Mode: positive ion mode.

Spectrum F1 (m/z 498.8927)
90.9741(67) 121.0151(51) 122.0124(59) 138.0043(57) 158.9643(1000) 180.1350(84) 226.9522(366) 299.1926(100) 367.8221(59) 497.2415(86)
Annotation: Likely inorganic or metal-containing ion. RT 44.1 min.

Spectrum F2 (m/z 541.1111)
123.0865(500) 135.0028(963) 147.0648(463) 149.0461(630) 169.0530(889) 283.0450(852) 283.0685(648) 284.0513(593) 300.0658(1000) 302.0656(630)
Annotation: Unknown. RT 44.2 min.

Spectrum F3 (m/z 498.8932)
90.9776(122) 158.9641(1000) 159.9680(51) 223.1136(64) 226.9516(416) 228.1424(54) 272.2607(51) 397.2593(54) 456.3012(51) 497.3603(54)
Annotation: Likely inorganic or metal-containing ion. RT 43.9 min.

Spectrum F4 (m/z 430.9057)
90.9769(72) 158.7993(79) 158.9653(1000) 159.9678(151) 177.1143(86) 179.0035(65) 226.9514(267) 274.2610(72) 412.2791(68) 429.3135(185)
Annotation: Likely inorganic or metal-containing ion. RT 43.9 min.

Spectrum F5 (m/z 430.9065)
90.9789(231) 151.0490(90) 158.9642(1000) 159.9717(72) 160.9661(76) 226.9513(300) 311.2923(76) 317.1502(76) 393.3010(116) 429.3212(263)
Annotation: Likely inorganic or metal-containing ion. RT 43.9 min.

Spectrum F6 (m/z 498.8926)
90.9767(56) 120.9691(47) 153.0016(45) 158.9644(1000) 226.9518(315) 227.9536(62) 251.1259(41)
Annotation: Likely inorganic or metal-containing ion. RT 44.2 min.

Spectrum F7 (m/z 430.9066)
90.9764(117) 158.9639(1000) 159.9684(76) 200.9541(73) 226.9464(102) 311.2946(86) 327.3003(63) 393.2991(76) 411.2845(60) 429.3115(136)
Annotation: Likely inorganic or metal-containing ion. RT 44.1 min.

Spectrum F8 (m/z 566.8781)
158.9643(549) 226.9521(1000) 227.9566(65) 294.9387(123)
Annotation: Likely inorganic or metal-containing ion. RT 44.0 min.

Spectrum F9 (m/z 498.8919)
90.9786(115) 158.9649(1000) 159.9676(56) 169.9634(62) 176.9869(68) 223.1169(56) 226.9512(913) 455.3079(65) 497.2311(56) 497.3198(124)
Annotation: Likely inorganic or metal-containing ion. RT 44.2 min.

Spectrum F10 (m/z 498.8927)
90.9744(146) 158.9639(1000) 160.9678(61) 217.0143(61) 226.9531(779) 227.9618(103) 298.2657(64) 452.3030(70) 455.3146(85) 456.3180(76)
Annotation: Likely inorganic or metal-containing ion. RT 44.2 min.

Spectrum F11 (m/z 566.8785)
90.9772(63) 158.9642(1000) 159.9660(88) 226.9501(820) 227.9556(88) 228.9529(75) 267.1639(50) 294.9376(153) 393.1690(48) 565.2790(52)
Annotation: Likely inorganic or metal-containing ion. RT 44.1 min.

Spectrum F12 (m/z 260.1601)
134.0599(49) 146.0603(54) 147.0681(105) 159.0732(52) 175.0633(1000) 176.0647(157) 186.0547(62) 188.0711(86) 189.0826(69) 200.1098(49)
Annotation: Probably not a sample metabolite as such: calcium adduct ion, CaC14H24N2+. RT 44.5 min.

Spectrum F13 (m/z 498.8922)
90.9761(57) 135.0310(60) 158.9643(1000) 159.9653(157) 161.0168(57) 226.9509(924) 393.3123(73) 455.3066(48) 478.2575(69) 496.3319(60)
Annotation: Likely inorganic or metal-containing ion. RT 44.1 min.

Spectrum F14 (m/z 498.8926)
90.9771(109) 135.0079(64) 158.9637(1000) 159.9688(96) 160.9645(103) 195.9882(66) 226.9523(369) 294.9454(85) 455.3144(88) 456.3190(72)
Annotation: Likely inorganic or metal-containing ion. RT 44.3 min.

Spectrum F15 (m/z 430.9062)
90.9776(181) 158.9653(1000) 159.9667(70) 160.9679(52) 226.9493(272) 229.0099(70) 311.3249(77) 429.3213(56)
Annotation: Likely inorganic or metal-containing ion. RT 44.0 min.

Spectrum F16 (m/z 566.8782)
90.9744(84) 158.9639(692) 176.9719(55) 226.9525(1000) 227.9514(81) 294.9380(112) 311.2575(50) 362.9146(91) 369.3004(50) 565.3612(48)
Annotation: Likely inorganic or metal-containing ion. RT 44.3 min.

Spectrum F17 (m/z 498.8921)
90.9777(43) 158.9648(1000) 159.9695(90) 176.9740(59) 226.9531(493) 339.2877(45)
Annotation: Likely inorganic or metal-containing ion. RT 44.3 min.

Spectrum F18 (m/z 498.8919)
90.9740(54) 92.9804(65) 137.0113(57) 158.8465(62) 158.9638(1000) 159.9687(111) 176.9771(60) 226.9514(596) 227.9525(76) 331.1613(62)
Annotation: Likely inorganic or metal-containing ion. RT 43.9 min.

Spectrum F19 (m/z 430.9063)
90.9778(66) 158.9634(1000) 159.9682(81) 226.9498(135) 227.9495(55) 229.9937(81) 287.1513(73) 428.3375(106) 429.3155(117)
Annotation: Likely inorganic or metal-containing ion. RT 43.8 min.

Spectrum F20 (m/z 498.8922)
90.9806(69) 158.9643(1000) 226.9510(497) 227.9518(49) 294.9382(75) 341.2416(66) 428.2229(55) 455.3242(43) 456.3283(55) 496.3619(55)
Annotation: Likely inorganic or metal-containing ion. RT 44.6 min.

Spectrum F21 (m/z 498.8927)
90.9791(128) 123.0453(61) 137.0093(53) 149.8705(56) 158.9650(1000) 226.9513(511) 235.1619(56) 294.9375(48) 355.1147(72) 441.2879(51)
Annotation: Likely inorganic or metal-containing ion. RT 43.9 min.

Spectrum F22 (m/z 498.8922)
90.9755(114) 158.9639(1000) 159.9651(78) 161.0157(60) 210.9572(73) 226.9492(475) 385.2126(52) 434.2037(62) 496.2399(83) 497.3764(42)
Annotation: Likely inorganic or metal-containing ion. RT 44.1 min.

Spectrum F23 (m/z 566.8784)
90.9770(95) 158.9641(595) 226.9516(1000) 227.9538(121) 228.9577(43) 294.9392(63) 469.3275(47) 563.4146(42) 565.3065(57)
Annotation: Likely inorganic or metal-containing ion. RT 44.3 min.

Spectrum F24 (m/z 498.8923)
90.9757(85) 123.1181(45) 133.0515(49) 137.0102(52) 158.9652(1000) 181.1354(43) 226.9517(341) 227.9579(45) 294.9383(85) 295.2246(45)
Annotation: Likely inorganic or metal-containing ion. RT 44.0 min.

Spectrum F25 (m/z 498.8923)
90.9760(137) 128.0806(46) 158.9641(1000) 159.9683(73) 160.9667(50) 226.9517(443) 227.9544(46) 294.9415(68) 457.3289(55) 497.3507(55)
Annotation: Likely inorganic or metal-containing ion. RT 44.0 min.

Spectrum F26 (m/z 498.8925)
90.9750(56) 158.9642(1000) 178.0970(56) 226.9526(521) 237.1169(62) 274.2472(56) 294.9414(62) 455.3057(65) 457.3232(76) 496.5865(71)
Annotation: Likely inorganic or metal-containing ion. RT 44.0 min.

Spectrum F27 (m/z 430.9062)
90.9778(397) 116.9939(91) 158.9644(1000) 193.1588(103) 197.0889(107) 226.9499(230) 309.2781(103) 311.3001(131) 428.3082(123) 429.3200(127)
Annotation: Likely inorganic or metal-containing ion. RT 43.9 min.

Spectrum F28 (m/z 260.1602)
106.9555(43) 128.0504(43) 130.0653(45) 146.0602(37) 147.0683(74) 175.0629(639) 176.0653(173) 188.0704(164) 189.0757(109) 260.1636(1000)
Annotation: Not annotated. RT 44.5 min.

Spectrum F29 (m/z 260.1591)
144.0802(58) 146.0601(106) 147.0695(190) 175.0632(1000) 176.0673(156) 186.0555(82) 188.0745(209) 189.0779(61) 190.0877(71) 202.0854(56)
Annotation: Probably not a sample metabolite as such: calcium adduct ion, CaC14H24N2+. RT 44.4 min.

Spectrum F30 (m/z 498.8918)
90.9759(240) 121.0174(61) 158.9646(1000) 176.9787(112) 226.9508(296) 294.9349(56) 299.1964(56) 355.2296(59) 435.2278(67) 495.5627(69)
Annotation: Likely inorganic or metal-containing ion. RT 44.2 min.

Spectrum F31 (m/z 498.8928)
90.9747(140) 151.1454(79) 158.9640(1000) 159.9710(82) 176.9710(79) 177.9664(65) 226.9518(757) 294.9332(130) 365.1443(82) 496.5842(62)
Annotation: Likely inorganic or metal-containing ion. RT 44.1 min.

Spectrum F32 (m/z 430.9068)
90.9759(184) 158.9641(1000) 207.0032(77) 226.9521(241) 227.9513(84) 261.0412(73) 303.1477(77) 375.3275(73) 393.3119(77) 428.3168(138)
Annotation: Likely inorganic or metal-containing ion. RT 44.0 min.

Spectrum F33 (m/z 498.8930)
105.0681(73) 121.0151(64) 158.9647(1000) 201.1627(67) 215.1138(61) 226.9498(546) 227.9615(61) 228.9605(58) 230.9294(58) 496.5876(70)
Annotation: Likely inorganic or metal-containing ion. RT 44.0 min.

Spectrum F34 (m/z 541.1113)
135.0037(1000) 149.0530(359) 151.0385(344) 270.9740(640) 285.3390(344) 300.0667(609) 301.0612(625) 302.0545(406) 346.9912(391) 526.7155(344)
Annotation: Unknown. RT 44.2 min.

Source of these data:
Species: Pseudomonas aeruginosa
MS platform: maXis
Study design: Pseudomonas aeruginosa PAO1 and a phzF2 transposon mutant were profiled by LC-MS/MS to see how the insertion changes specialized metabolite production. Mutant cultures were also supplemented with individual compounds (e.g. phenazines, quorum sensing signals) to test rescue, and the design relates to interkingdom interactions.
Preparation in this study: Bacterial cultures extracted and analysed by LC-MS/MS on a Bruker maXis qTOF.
Sample: genotype: wild type; treatment: phenazine-1-carboxamide; strain: PAO1
Study: Paeruginosa PAO1 - PhzF2 metabolomics
